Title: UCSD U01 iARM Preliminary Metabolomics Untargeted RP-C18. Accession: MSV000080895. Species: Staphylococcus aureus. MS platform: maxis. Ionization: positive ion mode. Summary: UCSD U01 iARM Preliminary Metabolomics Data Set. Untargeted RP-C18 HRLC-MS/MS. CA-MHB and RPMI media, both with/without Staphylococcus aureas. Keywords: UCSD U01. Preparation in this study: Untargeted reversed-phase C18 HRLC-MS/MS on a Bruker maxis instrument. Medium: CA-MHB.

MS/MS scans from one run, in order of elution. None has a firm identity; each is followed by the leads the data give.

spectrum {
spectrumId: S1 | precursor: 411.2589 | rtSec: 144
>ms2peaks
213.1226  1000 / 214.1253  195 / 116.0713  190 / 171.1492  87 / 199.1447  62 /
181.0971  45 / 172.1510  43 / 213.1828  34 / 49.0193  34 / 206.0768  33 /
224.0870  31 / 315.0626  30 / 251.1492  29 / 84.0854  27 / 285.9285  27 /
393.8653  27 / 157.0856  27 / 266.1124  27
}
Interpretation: Likely CC(C)C(N)C(=O)NC(C(=O)N1CCCC1C(=O)N1CCCC1C(=O)O)C(C)C or a close isomer (C20H34N4O5, [M+H]+). Likely class: Polypeptides. Confidence 0.74.
Ranked candidates for C20H34N4O5 [M+H]+: CC(C)C(N)C(=O)NC(C(=O)N1CCCC1C(=O)N1CCCC1C(=O)O)C(C)C (74%); other (26%)
Annotated peaks: 116.0713 C5H10NO2+; 171.1492 C9H19N2O+; 181.0971 C9H13N2O2+; 199.1447 C10H19N2O2+

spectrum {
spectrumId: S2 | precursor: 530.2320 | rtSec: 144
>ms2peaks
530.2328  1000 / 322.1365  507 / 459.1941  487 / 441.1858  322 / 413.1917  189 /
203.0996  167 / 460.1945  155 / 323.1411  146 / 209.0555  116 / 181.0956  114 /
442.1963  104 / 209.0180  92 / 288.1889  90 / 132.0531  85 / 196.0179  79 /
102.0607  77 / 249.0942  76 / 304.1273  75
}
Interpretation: Tentative composition C22H33N7NaO7+. This ion alone may not settle the call. Confidence 0.59.

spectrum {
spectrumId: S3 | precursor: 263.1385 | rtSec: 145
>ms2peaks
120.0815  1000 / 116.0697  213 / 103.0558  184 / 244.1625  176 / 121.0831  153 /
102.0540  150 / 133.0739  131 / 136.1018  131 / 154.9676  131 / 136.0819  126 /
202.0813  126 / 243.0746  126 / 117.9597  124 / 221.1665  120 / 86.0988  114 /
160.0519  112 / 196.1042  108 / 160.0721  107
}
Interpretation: C14H19N2O3+; most likely C14H18N2O3 as [M+H]+. No structure assigned. Some main peaks are unassigned, so the spectrum may be mixed.

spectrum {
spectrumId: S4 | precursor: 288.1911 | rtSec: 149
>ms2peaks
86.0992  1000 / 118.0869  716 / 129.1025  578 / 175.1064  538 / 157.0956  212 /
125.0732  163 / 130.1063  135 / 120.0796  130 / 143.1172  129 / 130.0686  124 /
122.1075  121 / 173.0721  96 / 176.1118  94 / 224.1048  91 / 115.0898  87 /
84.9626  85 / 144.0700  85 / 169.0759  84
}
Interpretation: C13H26N3O4+; most likely C13H25N3O4 as [M+H]+. No structure assigned. This scan alone may not settle the call. Confidence 0.74.
Ranked candidates for C13H25N3O4 [M+H]+: Leu-Gly-Val, CC(C)CC(N)C(=O)NCC(=O)NC(C(=O)O)C(C)C (15%); Gly-Ile-Val, CCC(C)C(NC(=O)CN)C(=O)NC(C(=O)O)C(C)C (7%); Gly-Val-Ile, CCC(C)C(NC(=O)C(NC(=O)CN)C(C)C)C(=O)O (5%); Ile-Gly-Val, CCC(C)C(N)C(=O)NCC(=O)NC(C(=O)O)C(C)C (4%); Gly-Leu-Val, CC(C)CC(NC(=O)CN)C(=O)NC(C(=O)O)C(C)C (4%); other (65%)
Annotated peaks: 118.0869 C5H12NO2+; 120.0796 C8H10N+; 125.0732 C6H9N2O+; 129.1025 C6H13N2O+; 143.1172 C7H15N2O+; 175.1064 C7H15N2O3+

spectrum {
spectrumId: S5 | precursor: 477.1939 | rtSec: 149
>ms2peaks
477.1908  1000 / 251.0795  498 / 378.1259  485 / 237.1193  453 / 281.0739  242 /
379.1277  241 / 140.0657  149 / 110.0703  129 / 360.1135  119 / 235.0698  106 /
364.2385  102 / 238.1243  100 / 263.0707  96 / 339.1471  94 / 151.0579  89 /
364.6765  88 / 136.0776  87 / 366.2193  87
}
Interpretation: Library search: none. No formula scored well.

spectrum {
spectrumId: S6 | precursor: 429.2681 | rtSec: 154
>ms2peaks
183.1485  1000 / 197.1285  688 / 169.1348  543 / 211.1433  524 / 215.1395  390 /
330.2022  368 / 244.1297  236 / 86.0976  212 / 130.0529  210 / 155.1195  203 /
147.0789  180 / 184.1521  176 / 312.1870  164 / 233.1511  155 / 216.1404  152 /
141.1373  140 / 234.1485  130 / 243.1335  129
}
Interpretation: Tentative composition C20H37N4O6+. This scan alone may not settle the call. Confidence 0.80.
Annotated peaks: 86.0976 C5H12N+; 141.1373 C8H17N2+; 155.1195 C8H15N2O+; 169.1348 C9H17N2O+; 183.1485 C10H19N2O+; 197.1285 C10H17N2O2+; 211.1433 C11H19N2O2+; 215.1395 C10H19N2O3+; 233.1511 C10H21N2O4+; 234.1485 C14H20NO2+; 244.1297 C10H18N3O4+; 330.2022 C15H28N3O5+

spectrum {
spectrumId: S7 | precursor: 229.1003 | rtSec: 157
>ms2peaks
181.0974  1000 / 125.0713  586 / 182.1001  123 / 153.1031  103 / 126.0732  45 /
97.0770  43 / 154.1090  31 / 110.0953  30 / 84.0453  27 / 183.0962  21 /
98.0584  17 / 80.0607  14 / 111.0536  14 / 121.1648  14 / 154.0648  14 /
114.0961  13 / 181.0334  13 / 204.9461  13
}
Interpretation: Tentatively cyclo(methionylpropyl), CSCCC1NC(=O)C2CCCN2C1=O or a related isomer (C10H16N2O2S, [M+H]+). Confidence 0.58.
Ranked candidates for C10H16N2O2S [M+H]+: cyclo(methionylpropyl), CSCCC1NC(=O)C2CCCN2C1=O (58%); other (42%)
Annotated peaks: 97.0770 C5H9N2+; 125.0713 C6H9N2O+; 153.1031 C8H13N2O+; 181.0974 C9H13N2O2+

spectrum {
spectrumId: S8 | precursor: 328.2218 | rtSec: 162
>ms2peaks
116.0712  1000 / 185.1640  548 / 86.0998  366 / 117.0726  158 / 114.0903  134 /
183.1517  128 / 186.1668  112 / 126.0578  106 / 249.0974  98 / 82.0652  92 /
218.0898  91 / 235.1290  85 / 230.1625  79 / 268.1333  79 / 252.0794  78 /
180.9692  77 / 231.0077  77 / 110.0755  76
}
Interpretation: C16H30N3O4+; most likely C16H29N3O4 as [M+H]+. No structure assigned. Likely class: Carboxylic acids and derivatives. Confidence 0.79.
Ranked candidates for C16H29N3O4 [M+H]+: Ile-Val-Pro, CCC(C)C(N)C(=O)NC(C(=O)N1CCCC1C(=O)O)C(C)C (19%); Leu-Val-Pro, CC(C)CC(N)C(=O)NC(C(=O)N1CCCC1C(=O)O)C(C)C (16%); Val-Ile-Pro, CCC(C)C(NC(=O)C(N)C(C)C)C(=O)N1CCCC1C(=O)O (12%); Val-Leu-Pro, CC(C)CC(NC(=O)C(N)C(C)C)C(=O)N1CCCC1C(=O)O (12%); other (41%)
Annotated peaks: 82.0652 C5H8N+; 114.0903 C6H12NO+; 116.0712 C5H10NO2+; 183.1517 C10H19N2O+; 185.1640 C10H21N2O+

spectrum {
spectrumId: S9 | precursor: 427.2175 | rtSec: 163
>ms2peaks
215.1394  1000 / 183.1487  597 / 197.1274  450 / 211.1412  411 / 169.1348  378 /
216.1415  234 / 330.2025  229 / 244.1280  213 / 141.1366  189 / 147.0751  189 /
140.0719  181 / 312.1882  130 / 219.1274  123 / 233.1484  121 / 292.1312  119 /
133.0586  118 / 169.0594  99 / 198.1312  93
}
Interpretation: Tentative composition C19H31N4O7+. This scan alone may not settle the call. Confidence 0.79.
Annotated peaks: 140.0719 C7H10NO2+; 147.0751 C5H11N2O3+; 169.1348 C9H17N2O+; 183.1487 C10H19N2O+; 211.1412 C6H19N4O4+; 215.1394 C10H19N2O3+; 233.1484 C10H21N2O4+; 244.1280 C10H18N3O4+; 292.1312 C14H18N3O4+; 330.2025 C15H28N3O5+

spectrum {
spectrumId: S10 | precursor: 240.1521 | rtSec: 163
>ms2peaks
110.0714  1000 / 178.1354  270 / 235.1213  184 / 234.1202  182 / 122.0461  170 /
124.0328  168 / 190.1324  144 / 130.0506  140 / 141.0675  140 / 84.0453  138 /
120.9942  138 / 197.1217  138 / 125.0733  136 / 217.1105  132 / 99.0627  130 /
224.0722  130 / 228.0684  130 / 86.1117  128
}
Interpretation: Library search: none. No formula scored well.

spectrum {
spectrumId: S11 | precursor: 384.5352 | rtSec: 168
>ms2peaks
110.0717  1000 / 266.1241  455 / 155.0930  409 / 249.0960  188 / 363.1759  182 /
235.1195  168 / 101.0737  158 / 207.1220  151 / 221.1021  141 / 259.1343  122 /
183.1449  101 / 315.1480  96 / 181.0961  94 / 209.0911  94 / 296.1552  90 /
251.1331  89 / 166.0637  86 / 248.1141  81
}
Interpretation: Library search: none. No formula scored well.

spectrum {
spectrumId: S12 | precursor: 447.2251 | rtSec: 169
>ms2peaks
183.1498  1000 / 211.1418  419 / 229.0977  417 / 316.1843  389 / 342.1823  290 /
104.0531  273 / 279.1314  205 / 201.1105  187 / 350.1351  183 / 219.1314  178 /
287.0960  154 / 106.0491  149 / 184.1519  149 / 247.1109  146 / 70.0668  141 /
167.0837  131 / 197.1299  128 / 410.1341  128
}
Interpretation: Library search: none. No formula scored well. Fragments with one fitting formula: 106.0491 C3H8NO3+, 70.0668 C4H8N+.

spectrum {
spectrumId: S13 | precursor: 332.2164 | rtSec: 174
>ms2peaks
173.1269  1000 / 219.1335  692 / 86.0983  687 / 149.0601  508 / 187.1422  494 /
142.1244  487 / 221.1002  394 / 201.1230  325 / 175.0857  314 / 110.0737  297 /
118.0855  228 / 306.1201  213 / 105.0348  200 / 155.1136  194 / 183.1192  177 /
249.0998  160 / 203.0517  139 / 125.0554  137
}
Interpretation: C15H30N3O5+; most likely C15H29N3O5 as [M+H]+. No structure assigned. This scan alone may not settle the call. Confidence 0.88.
Ranked candidates for C15H29N3O5 [M+H]+: Leu-Thr-Val, CC(C)CC(N)C(=O)NC(C(=O)NC(C(=O)O)C(C)C)C(C)O (6%); Ile-Thr-Val, CCC(C)C(N)C(=O)NC(C(=O)NC(C(=O)O)C(C)C)C(C)O (4%); other (90%)
Annotated peaks: 86.0983 C5H12N+; 105.0348 C7H5O+; 118.0855 C5H12NO2+; 125.0554 C2H9N2O4+; 142.1244 C8H16NO+; 149.0601 C9H9O2+; 175.0857 C10H11N2O+; 183.1192 C14H15+; 201.1230 C9H17N2O3+; 219.1335 C9H19N2O4+

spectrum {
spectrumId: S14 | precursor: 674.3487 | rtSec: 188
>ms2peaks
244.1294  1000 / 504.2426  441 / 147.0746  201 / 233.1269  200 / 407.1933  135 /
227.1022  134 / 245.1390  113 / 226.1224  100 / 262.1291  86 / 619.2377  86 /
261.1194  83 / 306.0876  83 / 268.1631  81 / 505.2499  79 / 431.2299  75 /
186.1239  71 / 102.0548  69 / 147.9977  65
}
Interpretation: Tentative composition C32H48N7O9+. Confidence 0.58.
Ranked candidates for C32H47N7O9 [M+H]+: CC(N)C(=O)NC(C(=O)N1CCCC1C(=O)NC(Cc1ccc(O)cc1)C(=O)N1CCCC1C(=O)NC(CCC(N)=O)C(=O)O)C(C)C (20%); other (80%)
Annotated peaks: 102.0548 C4H8NO2+; 186.1239 C8H16N3O2+; 226.1224 C15H16NO+; 261.1194 C9H17N4O5+; 268.1631 C8H22N5O5+

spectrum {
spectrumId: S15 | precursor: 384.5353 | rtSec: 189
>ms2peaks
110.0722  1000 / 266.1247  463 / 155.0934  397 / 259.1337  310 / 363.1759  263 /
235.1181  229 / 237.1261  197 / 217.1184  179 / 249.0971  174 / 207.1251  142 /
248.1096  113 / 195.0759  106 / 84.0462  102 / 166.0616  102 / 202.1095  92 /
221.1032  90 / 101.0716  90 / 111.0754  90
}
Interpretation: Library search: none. No formula scored well. Fragments with one fitting formula: 101.0716 C4H9N2O+, 84.0462 C4H6NO+.

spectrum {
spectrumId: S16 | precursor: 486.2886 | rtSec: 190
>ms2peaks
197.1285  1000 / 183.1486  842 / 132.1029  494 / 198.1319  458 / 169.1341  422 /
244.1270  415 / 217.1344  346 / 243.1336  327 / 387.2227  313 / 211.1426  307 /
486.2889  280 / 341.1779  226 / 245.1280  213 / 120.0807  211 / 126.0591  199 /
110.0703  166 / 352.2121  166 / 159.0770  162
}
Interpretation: C22H40N5O7+; most likely C22H39N5O7 as [M+H]+. No structure assigned. This scan alone may not settle the call. Confidence 0.74.
Annotated peaks: 110.0703 C5H8N3+; 120.0807 C8H10N+; 132.1029 C6H14NO2+; 159.0770 C6H11N2O3+; 169.1341 C9H17N2O+; 197.1285 C10H17N2O2+; 217.1344 C13H17N2O+; 244.1270 C5H18N5O6+; 387.2227 C17H31N4O6+; 486.2889 precursor

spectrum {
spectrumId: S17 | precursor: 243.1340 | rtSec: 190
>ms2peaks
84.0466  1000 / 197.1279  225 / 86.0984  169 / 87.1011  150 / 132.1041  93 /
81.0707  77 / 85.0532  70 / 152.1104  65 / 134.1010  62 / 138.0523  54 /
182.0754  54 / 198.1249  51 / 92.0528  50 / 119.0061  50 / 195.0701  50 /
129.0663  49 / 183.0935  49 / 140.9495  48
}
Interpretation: Tentative composition C11H19N2O4+. Some main peaks are unassigned, so the spectrum may be mixed.

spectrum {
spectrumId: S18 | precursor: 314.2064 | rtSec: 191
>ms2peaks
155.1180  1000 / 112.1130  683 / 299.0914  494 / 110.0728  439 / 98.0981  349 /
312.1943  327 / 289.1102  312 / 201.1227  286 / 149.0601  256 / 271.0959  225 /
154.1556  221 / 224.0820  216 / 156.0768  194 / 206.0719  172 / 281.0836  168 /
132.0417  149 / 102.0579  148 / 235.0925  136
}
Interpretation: Composition C15H28N3O4+; not identified further. This scan alone may not settle the call.

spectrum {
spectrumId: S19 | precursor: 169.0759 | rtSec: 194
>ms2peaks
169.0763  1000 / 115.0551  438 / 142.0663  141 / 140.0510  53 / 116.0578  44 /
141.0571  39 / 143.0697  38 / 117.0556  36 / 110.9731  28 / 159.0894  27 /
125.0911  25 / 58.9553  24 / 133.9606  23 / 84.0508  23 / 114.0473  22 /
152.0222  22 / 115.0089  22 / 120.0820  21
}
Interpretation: [M+H]+ of C11H8N2; best candidate, uncertain: Norharman, c1ccc2c(c1)[nH]c1cnccc12. Likely class: Indoles and derivatives. This scan alone may not settle the call. Confidence 0.58.
Ranked candidates for C11H8N2 [M+H]+: Norharman, c1ccc2c(c1)[nH]c1cnccc12 (58%); Carboline, c1ccc2c(c1)[nH]c1ncccc12 (4%); other (38%)
Annotated peaks: 115.0551 C9H7+; 140.0510 C10H6N+; 142.0663 C10H8N+; 169.0763 precursor

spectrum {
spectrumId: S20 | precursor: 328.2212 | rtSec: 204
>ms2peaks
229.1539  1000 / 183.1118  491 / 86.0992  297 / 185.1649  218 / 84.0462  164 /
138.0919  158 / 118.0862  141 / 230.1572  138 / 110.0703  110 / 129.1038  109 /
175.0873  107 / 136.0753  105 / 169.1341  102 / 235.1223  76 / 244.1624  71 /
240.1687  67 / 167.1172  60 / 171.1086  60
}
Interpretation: Tentative composition C16H30N3O4+. Confidence 0.58.
Ranked candidates for C16H29N3O4 [M+H]+: Diprotin B, CC(C)CC(NC(=O)C1CCCN1C(=O)C(N)C(C)C)C(=O)O (20%); CCC(C)C(NC(=O)C1CCCN1C(=O)C(N)C(C)C)C(=O)O (7%); other (73%)
Annotated peaks: 84.0462 C4H6NO+; 110.0703 C5H8N3+; 118.0862 C5H12NO2+; 129.1038 C6H13N2O+; 136.0753 C8H10NO+; 138.0919 C8H12NO+; 167.1172 C9H15N2O+; 169.1341 C9H17N2O+; 175.0873 C10H11N2O+; 183.1118 C9H15N2O2+; 185.1649 C10H21N2O+; 229.1539 C11H21N2O3+; 240.1687 C12H22N3O2+

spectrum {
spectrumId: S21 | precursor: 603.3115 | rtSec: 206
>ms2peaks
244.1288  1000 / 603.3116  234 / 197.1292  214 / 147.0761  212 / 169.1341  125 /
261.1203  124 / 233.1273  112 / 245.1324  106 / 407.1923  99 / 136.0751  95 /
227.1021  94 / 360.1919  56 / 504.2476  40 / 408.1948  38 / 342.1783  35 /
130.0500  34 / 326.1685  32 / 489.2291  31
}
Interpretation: Likely CC(C)C(N)C(=O)N1CCCC1C(=O)NC(Cc1ccc(O)cc1)C(=O)N1CCCC1C(=O)NC(CCC(N)=O)C(=O)O or a close isomer (C29H42N6O8, [M+H]+). Likely class: Polypeptides. Confidence 0.77.
Ranked candidates for C29H42N6O8 [M+H]+: CC(C)C(N)C(=O)N1CCCC1C(=O)NC(Cc1ccc(O)cc1)C(=O)N1CCCC1C(=O)NC(CCC(N)=O)C(=O)O (77%); other (23%)
Annotated peaks: 136.0751 C8H10NO+; 147.0761 C5H11N2O3+; 169.1341 C9H17N2O+; 197.1292 C10H17N2O2+; 261.1203 C9H17N4O5+; 603.3116 precursor

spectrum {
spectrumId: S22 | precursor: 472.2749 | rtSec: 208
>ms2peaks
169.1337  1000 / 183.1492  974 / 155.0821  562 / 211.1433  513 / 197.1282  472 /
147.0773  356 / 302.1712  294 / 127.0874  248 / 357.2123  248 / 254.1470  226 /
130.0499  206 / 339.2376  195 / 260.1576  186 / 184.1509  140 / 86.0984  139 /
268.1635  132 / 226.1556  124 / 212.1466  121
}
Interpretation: C21H38N5O7+; most likely C21H37N5O7 as [M+H]+. No structure assigned. Confidence 0.78.
Annotated peaks: 86.0984 C5H12N+; 127.0874 C6H11N2O+; 130.0499 C5H8NO3+; 147.0773 C5H11N2O3+; 155.0821 C7H11N2O2+; 169.1337 C9H17N2O+; 183.1492 C10H19N2O+; 197.1282 C10H17N2O2+; 226.1556 C11H20N3O2+; 254.1470 C7H20N5O5+; 357.2123 C16H29N4O5+

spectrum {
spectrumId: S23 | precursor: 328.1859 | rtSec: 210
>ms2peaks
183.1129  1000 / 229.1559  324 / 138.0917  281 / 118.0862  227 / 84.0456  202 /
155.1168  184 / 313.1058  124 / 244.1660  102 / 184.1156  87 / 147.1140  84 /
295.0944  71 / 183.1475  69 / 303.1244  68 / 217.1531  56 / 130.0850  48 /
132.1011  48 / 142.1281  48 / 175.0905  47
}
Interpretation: Tentative composition C15H26N3O5+. This spectrum alone may not be enough to confirm it. Confidence 0.53.
Annotated peaks: 84.0456 C4H6NO+; 118.0862 C5H12NO2+; 130.0850 C6H12NO2+; 132.1011 C6H14NO2+; 138.0917 C8H12NO+; 147.1140 C6H15N2O2+; 155.1168 C8H15N2O+; 183.1129 C9H15N2O2+; 217.1531 C10H21N2O3+; 229.1559 C11H21N2O3+; 244.1660 C11H22N3O3+

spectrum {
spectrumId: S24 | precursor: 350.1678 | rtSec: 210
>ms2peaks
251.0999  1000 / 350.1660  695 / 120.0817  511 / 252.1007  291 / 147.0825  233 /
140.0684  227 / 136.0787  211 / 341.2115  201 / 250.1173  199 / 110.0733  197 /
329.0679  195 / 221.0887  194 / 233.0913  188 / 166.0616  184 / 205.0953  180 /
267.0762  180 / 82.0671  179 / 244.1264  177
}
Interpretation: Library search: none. No formula scored well. Fragments with one fitting formula: 120.0817 C8H10N+, 82.0671 C5H8N+.

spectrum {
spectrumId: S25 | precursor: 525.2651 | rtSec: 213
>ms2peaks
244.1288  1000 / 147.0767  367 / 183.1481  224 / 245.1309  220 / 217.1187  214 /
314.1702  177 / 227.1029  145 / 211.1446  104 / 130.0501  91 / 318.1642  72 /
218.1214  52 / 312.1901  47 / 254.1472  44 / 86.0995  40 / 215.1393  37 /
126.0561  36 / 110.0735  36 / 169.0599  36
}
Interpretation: Tentative composition C23H37N6O8+. Confidence 0.53.
Annotated peaks: 130.0501 C5H8NO3+; 147.0767 C5H11N2O3+; 211.1446 C11H19N2O2+; 254.1472 C7H20N5O5+
